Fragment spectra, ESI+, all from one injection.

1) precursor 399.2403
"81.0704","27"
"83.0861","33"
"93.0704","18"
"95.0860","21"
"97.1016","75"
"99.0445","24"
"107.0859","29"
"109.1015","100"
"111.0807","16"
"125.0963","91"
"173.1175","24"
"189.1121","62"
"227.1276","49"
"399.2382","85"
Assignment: C21H35O7+; most likely C21H34O7 as [M+H]+. No structure assigned. Retention time: 4.2 min.
Annotated peaks: 399.2382 = precursor | 227.1276 = C12H19O4+ | 189.1121 = C9H17O4+ | 173.1175 = C9H17O3+ | 111.0807 = C7H11O+ | 109.1015 = C8H13+ | 107.0859 = C8H11+ | 99.0445 = C5H7O2+ | 97.1016 = C7H13+ | 95.0860 = C7H11+ | 93.0704 = C7H9+ | 83.0861 = C6H11+ | 81.0704 = C6H9+

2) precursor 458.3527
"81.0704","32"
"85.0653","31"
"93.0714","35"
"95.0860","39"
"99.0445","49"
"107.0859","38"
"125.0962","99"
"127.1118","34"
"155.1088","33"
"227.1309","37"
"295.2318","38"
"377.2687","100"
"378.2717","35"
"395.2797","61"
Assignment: By mass alone: 127.1118 C8H15O+, 107.0859 C8H11+, 99.0445 C5H7O2+, 95.0860 C7H11+, 85.0653 C5H9O+, 81.0704 C6H9+. Retention time: 4.2 min.

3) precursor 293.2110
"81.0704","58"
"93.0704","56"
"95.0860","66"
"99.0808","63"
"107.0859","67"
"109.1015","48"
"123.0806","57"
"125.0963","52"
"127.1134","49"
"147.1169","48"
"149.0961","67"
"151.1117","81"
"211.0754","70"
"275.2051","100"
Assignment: By mass alone: 151.1117 C10H15O+, 149.0961 C10H13O+, 147.1169 C11H15+, 109.1015 C8H13+, 107.0859 C8H11+, 99.0808 C6H11O+, 95.0860 C7H11+, 93.0704 C7H9+, 81.0704 C6H9+. Retention time: 4.3 min.

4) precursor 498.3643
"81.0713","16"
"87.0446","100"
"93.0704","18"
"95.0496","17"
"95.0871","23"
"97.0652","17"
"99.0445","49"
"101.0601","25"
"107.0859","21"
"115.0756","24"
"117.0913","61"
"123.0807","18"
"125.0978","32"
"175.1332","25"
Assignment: Ion formula probably C24H52NO9+. A better scan would help confirm this. Retention time: 4.3 min.
Annotated peaks: 175.1332 = C9H19O3+ | 117.0913 = C6H13O2+ | 115.0756 = C6H11O2+ | 107.0859 = C8H11+ | 101.0601 = C5H9O2+ | 99.0445 = C5H7O2+ | 97.0652 = C6H9O+ | 95.0496 = C6H7O+ | 93.0704 = C7H9+ | 87.0446 = C4H7O2+

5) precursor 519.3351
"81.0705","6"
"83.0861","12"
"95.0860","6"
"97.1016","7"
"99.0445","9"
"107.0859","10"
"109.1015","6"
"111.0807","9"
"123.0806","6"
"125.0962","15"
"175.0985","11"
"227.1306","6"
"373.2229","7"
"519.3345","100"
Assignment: By mass alone: 111.0807 C7H11O+, 109.1015 C8H13+, 107.0859 C8H11+, 99.0445 C5H7O2+, 97.1016 C7H13+, 95.0860 C7H11+, 83.0861 C6H11+, 81.0705 C6H9+. Retention time: 4.3 min.

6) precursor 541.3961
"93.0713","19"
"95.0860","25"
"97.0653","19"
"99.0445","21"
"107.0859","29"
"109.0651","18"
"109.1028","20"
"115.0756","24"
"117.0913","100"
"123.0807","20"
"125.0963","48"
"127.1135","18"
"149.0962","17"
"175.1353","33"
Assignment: [M+H]+ of C27H56O10; a weak lead is PPG (9), CC(O)COC(C)COC(C)COC(C)COC(C)COC(C)COC(C)COC(C)COC(C)CO or something close to it. Retention time: 4.3 min.
Annotated peaks: 149.0962 = C10H13O+ | 117.0913 = C6H13O2+ | 115.0756 = C6H11O2+ | 109.0651 = C7H9O+ | 107.0859 = C8H11+ | 99.0445 = C5H7O2+ | 97.0653 = C6H9O+ | 95.0860 = C7H11+
Possible structures for C27H56O10 [M+H]+ (probability): PPG (9), CC(O)COC(C)COC(C)COC(C)COC(C)COC(C)COC(C)COC(C)COC(C)CO, p=0.30 | none of these, p=0.70

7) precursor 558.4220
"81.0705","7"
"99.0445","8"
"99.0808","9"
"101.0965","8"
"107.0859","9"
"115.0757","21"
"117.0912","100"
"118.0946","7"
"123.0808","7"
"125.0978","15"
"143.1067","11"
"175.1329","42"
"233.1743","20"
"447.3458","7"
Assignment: Likely PPG (9), CC(O)COC(C)COC(C)COC(C)COC(C)COC(C)COC(C)COC(C)COC(C)CO (C27H56O10, [M+NH4]+). Retention time: 4.3 min.
Annotated peaks: 233.1743 = C12H25O4+ | 175.1329 = C9H19O3+ | 143.1067 = C8H15O2+ | 117.0912 = C6H13O2+ | 115.0757 = C6H11O2+ | 107.0859 = C8H11+ | 101.0965 = C6H13O+ | 99.0808 = C6H11O+ | 99.0445 = C5H7O2+ | 81.0705 = C6H9+
Possible structures for C27H56O10 [M+NH4]+ (probability): PPG (9), CC(O)COC(C)COC(C)COC(C)COC(C)COC(C)COC(C)COC(C)COC(C)CO, p=0.82 | none of these, p=0.18

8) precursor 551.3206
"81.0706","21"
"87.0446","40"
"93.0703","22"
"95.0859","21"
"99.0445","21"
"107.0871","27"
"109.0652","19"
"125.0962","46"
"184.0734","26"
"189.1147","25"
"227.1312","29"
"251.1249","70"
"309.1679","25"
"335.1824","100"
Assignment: By mass alone: 109.0652 C7H9O+, 99.0445 C5H7O2+, 95.0859 C7H11+, 93.0703 C7H9+, 87.0446 C4H7O2+, 81.0706 C6H9+. Retention time: 4.3 min.

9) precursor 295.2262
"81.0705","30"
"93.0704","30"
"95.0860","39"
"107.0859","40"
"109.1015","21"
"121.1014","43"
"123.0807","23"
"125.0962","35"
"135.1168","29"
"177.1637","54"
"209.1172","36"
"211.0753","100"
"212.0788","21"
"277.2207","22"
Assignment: C18H31O3+; most likely C18H30O3 as [M+H]+. No structure assigned. Retention time: 4.4 min.
Annotated peaks: 209.1172 = C12H17O3+ | 177.1637 = C13H21+ | 135.1168 = C10H15+ | 121.1014 = C9H13+ | 109.1015 = C8H13+ | 107.0859 = C8H11+ | 95.0860 = C7H11+ | 93.0704 = C7H9+ | 81.0705 = C6H9+

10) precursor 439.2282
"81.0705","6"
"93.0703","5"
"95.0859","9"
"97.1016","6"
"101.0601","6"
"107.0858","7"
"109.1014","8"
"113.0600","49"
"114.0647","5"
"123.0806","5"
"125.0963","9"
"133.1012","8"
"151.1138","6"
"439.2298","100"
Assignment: By mass alone: 133.1012 C10H13+, 113.0600 C6H9O2+, 109.1014 C8H13+, 107.0858 C8H11+, 101.0601 C5H9O2+, 97.1016 C7H13+, 95.0859 C7H11+, 93.0703 C7H9+, 81.0705 C6H9+. Formula candidates: C18H35N2O10+ 0.21. Retention time: 4.4 min.

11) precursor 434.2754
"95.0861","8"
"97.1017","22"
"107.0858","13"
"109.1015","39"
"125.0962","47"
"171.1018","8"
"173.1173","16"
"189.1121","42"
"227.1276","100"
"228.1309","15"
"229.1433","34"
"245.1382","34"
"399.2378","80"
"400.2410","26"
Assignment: C21H40NO8+; most likely C21H36O8 as [M+NH4]+. No structure assigned. Retention time: 4.4 min.
Annotated peaks: 399.2378 = C21H35O7+ | 245.1382 = C12H21O5+ | 229.1433 = C12H21O4+ | 227.1276 = C12H19O4+ | 189.1121 = C9H17O4+ | 173.1173 = C9H17O3+ | 171.1018 = C9H15O3+ | 109.1015 = C8H13+ | 107.0858 = C8H11+ | 97.1017 = C7H13+ | 95.0861 = C7H11+

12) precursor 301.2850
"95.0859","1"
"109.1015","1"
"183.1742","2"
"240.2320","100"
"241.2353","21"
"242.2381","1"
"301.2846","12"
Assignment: [M+H]+ of C17H36N2O2; probably lauramidopropyl dimethylamine oxide, CCCCCCCCCCCC(=O)NCCC[N+](C)(C)[O-] or a near isomer. Retention time: 4.4 min.
Annotated peaks: 301.2846 = precursor | 240.2320 = C15H30NO+
Possible structures for C17H36N2O2 [M+H]+ (probability): lauramidopropyl dimethylamine oxide, CCCCCCCCCCCC(=O)NCCC[N+](C)(C)[O-], p=0.76 | none of these, p=0.24

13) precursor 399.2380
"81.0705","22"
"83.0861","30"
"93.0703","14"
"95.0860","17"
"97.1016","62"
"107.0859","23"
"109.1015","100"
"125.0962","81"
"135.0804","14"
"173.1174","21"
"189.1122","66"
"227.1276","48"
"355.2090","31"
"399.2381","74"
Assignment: C21H35O7+; most likely C21H34O7 as [M+H]+. No structure assigned. Retention time: 4.4 min.
Annotated peaks: 399.2381 = precursor | 227.1276 = C12H19O4+ | 189.1122 = C9H17O4+ | 173.1174 = C9H17O3+ | 109.1015 = C8H13+ | 107.0859 = C8H11+ | 97.1016 = C7H13+ | 95.0860 = C7H11+ | 93.0703 = C7H9+ | 83.0861 = C6H11+ | 81.0705 = C6H9+

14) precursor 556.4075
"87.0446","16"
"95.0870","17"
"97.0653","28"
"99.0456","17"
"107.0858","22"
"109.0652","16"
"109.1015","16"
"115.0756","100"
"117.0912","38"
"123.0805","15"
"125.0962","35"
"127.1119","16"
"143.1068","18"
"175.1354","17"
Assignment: C27H58NO10+; most likely C27H54O10 as [M+NH4]+. No structure assigned. A better scan would help confirm this. Retention time: 4.4 min.
Annotated peaks: 175.1354 = C12H17N+• | 143.1068 = C8H15O2+ | 127.1119 = C8H15O+ | 117.0912 = C6H13O2+ | 115.0756 = C6H11O2+ | 109.1015 = C8H13+ | 109.0652 = C7H9O+ | 107.0858 = C8H11+ | 97.0653 = C6H9O+ | 87.0446 = C4H7O2+

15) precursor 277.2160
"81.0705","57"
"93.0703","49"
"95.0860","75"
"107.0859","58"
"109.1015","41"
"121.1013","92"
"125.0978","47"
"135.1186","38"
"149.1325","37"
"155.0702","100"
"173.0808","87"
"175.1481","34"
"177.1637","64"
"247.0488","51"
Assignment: The ion is C18H29O2+. Retention time: 4.5 min.
Annotated peaks: 177.1637 = C13H21+ | 175.1481 = C13H19+ | 149.1325 = C11H17+ | 121.1013 = C9H13+ | 109.1015 = C8H13+ | 107.0859 = C8H11+ | 95.0860 = C7H11+ | 93.0703 = C7H9+ | 81.0705 = C6H9+

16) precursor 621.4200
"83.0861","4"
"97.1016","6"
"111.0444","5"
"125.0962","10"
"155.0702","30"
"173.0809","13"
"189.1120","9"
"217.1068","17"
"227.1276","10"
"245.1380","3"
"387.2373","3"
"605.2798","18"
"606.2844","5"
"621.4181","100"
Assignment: [M+Na]+ of C30H62O11; probably PPG (10), CC(O)COC(C)COC(C)COC(C)COC(C)COC(C)COC(C)COC(C)COC(C)COC(C)CO or a near isomer. Another ion of the same compound would help confirm this. Retention time: 4.6 min.
Annotated peaks: 621.4181 = precursor | 387.2373 = C18H36NaO7+ | 245.1380 = C12H21O5+ | 227.1276 = C12H19O4+ | 217.1068 = C10H17O5+ | 189.1120 = C9H17O4+ | 173.0809 = C8H13O4+ | 155.0702 = C8H11O3+ | 111.0444 = C6H7O2+ | 97.1016 = C7H13+ | 83.0861 = C6H11+

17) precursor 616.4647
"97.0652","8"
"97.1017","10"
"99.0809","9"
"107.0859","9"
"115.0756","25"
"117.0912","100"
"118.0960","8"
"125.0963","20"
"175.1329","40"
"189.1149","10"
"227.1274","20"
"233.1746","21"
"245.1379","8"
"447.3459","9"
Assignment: [M+NH4]+ of C30H62O11; best candidate, uncertain: PPG (10), CC(O)COC(C)COC(C)COC(C)COC(C)COC(C)COC(C)COC(C)COC(C)COC(C)CO. Retention time: 4.6 min.
Annotated peaks: 245.1379 = C12H21O5+ | 233.1746 = C12H25O4+ | 227.1274 = C12H19O4+ | 189.1149 = C12H15NO+• | 175.1329 = C9H19O3+ | 117.0912 = C6H13O2+ | 115.0756 = C6H11O2+ | 107.0859 = C8H11+ | 99.0809 = C6H11O+ | 97.1017 = C7H13+ | 97.0652 = C6H9O+
Possible structures for C30H62O11 [M+NH4]+ (probability): PPG (10), CC(O)COC(C)COC(C)COC(C)COC(C)COC(C)COC(C)COC(C)COC(C)COC(C)CO, p=0.67 | CC(O)COC(C)COC(C)COC(C)COC(C)COCC(C)OCC(C)OCC(C)OCC(C)OCC(C)O, p=0.07 | none of these, p=0.26

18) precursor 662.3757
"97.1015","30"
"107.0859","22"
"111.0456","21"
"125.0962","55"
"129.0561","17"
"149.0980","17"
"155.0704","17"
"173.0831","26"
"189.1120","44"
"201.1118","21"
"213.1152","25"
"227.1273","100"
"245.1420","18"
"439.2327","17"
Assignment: Ion formula probably C32H56NO13+. A better scan would help confirm this. Retention time: 4.6 min.
Annotated peaks: 439.2327 = C23H35O8+ | 245.1420 = C15H19NO2+• | 227.1273 = C12H19O4+ | 213.1152 = C14H15NO+• | 201.1118 = C10H17O4+ | 189.1120 = C9H17O4+ | 173.0831 = C11H11NO+• | 155.0704 = C8H11O3+ | 107.0859 = C8H11+ | 97.1015 = C7H13+

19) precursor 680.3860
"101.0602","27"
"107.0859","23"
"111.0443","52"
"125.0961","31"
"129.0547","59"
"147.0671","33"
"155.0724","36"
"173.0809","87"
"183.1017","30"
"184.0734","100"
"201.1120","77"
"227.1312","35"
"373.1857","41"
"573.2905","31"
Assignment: By mass alone: 129.0547 C6H9O3+, 111.0443 C6H7O2+, 107.0859 C8H11+, 101.0602 C5H9O2+. Retention time: 4.7 min.

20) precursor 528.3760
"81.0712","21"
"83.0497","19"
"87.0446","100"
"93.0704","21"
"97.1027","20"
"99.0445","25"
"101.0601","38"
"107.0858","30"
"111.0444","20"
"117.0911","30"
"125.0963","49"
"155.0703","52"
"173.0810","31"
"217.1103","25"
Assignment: By mass alone: 155.0703 C8H11O3+, 117.0911 C6H13O2+, 111.0444 C6H7O2+, 107.0858 C8H11+, 101.0601 C5H9O2+, 99.0445 C5H7O2+, 93.0704 C7H9+, 87.0446 C4H7O2+, 83.0497 C5H7O+. Retention time: 4.7 min.

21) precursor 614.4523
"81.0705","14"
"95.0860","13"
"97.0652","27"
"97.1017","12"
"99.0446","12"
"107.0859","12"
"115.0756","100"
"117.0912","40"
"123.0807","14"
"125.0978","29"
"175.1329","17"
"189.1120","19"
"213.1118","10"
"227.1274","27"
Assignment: By mass alone: 117.0912 C6H13O2+, 115.0756 C6H11O2+, 107.0859 C8H11+, 99.0446 C5H7O2+, 97.1017 C7H13+, 97.0652 C6H9O+, 95.0860 C7H11+, 81.0705 C6H9+. Formula candidates: C36H60N3O5+ 0.25. Retention time: 4.8 min.

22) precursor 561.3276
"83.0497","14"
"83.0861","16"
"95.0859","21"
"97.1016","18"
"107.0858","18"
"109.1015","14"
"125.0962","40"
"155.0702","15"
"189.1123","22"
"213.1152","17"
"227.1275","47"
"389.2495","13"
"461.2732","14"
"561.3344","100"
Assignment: Formula candidates: C28H49O11+ 0.71. If right, neutral C28H48O11, [M+H]+. If C28H49O11+: main product ions: 461.2732 C23H41O9+, 227.1275 C12H19O4+, 189.1123 C9H17O4+, 155.0702 C8H11O3+, 109.1015 C8H13+, 107.0858 C8H11+, 97.1016 C7H13+, 95.0859 C7H11+, 83.0861 C6H11+, 83.0497 C5H7O+. Retention time: 4.8 min.

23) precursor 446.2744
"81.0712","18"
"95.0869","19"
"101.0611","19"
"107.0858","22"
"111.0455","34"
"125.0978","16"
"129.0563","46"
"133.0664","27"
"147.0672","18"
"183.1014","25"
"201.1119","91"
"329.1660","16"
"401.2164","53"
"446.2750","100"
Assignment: Ion formula probably C22H40NO8+. A better scan would help confirm this. Retention time: 4.8 min.

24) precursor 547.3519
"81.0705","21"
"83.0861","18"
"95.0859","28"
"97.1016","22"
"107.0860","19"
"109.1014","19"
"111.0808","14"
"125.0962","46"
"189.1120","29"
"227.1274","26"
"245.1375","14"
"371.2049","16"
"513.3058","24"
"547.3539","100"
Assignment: By mass alone: 111.0808 C7H11O+, 109.1014 C8H13+, 107.0860 C8H11+, 97.1016 C7H13+, 95.0859 C7H11+, 83.0861 C6H11+, 81.0705 C6H9+. Retention time: 4.8 min.

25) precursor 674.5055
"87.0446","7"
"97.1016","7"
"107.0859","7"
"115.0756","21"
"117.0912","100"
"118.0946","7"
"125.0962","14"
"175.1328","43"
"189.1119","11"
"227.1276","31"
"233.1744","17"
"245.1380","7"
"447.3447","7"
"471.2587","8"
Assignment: [M+NH4]+ of C33H68O12; probably PPG (11), CC(O)COC(C)COC(C)COC(C)COC(C)COC(C)COC(C)COC(C)COC(C)COC(C)COC(C)CO or a near isomer. Likely class: Organooxygen compounds. A better scan would help confirm this. Retention time: 4.9 min.
Annotated peaks: 245.1380 = C12H21O5+ | 233.1744 = C12H25O4+ | 227.1276 = C12H19O4+ | 189.1119 = C9H17O4+ | 175.1328 = C9H19O3+ | 117.0912 = C6H13O2+ | 115.0756 = C6H11O2+ | 107.0859 = C8H11+ | 97.1016 = C7H13+ | 87.0446 = C4H7O2+
Possible structures for C33H68O12 [M+NH4]+ (probability): PPG (11), CC(O)COC(C)COC(C)COC(C)COC(C)COC(C)COC(C)COC(C)COC(C)COC(C)COC(C)CO, p=0.37 | none of these, p=0.63

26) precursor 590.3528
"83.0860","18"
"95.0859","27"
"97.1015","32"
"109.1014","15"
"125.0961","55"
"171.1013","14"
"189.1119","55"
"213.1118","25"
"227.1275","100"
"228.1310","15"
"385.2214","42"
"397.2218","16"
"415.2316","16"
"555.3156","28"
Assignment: Ion formula probably C29H52NO11+. Retention time: 5.0 min.
Annotated peaks: 555.3156 = C29H47O10+ | 415.2316 = C21H35O8+ | 397.2218 = C21H33O7+ | 385.2214 = C20H33O7+ | 227.1275 = C12H19O4+ | 213.1118 = C11H17O4+ | 189.1119 = C9H17O4+ | 171.1013 = C9H15O3+ | 109.1014 = C8H13+ | 97.1015 = C7H13+ | 95.0859 = C7H11+ | 83.0860 = C6H11+

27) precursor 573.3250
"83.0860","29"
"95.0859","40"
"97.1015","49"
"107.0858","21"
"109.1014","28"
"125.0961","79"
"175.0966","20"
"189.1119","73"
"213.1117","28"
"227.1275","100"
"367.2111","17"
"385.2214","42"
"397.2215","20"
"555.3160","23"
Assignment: Neutral losses: H2O to 555.3160. Formula candidates: C29H49O11+ 0.54; C27H50NaO11+ 0.16. If C29H49O11+: peaks explained: 555.3160 C29H47O10+, 397.2215 C21H33O7+, 385.2214 C20H33O7+, 367.2111 C20H31O6+, 227.1275 C12H19O4+, 213.1117 C11H17O4+, 189.1119 C9H17O4+, 175.0966 C8H15O4+, 109.1014 C8H13+, 107.0858 C8H11+, 97.1015 C7H13+, 95.0859 C7H11+, 83.0860 C6H11+. Retention time: 5.0 min.

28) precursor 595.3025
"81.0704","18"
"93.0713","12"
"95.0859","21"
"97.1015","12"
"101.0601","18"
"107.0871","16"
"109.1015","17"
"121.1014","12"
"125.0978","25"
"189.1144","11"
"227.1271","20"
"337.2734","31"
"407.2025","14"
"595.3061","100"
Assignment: By mass alone: 121.1014 C9H13+, 109.1015 C8H13+, 101.0601 C5H9O2+, 97.1015 C7H13+, 95.0859 C7H11+, 81.0704 C6H9+. Retention time: 5.0 min.

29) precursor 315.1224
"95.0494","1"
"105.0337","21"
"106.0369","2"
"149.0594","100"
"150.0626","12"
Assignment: [M+H]+ of C18H18O5; probably Diethylene glycol dibenzoate, O=C(OCCOCCOC(=O)c1ccccc1)c1ccccc1 or a near isomer. Retention time: 5.0 min.
Annotated peaks: 149.0594 = C9H9O2+ | 105.0337 = C7H5O+
Possible structures for C18H18O5 [M+H]+ (probability): Diethylene glycol dibenzoate, O=C(OCCOCCOC(=O)c1ccccc1)c1ccccc1, p=0.42 | none of these, p=0.58

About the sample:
Listed for the study as a whole: Homo sapiens, environmental samples
Acquired on: Orbitrap (Q-Exactive)
Preparation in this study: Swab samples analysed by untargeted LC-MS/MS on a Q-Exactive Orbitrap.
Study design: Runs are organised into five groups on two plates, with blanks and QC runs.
Material: swab
